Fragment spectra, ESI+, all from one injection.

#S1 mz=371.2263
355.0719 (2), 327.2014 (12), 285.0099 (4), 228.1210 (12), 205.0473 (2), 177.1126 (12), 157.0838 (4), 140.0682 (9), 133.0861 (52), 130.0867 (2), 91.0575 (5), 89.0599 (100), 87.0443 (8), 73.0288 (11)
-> [M+H]+ of C16H34O9, probably Octaethylene glycol, OCCOCCOCCOCCOCCOCCOCCOCCO. Elutes at 0.6 min.
Chance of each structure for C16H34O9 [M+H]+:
  Octaethylene glycol, OCCOCCOCCOCCOCCOCCOCCOCCO 0.89
  other 0.11

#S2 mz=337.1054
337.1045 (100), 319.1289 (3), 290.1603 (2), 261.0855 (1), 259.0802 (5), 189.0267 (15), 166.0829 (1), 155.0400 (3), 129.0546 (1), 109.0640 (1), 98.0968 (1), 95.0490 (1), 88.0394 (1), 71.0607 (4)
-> Small ions: 98.0968 C6H12N+, 88.0394 C3H6NO2+, 71.0607 C3H7N2+. No confident formula. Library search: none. Elutes at 0.6 min.

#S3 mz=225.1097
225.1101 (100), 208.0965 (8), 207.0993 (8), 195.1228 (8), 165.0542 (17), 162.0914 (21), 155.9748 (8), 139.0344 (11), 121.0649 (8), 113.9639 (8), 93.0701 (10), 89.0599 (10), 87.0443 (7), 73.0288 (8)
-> Mass differences fit H2O to 207.0993. Likely formula C10H18O4 ([M+Na]+, ion C10H18NaO4+). Elutes at 0.7 min.

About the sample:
Sample origin: Homo sapiens
Acquired on: Q Exactive
Extract: ethanol-water (9:1)
Material: feces
Method: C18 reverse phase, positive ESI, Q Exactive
Tags: SEED, untargeted metabolomics, fecal
Repository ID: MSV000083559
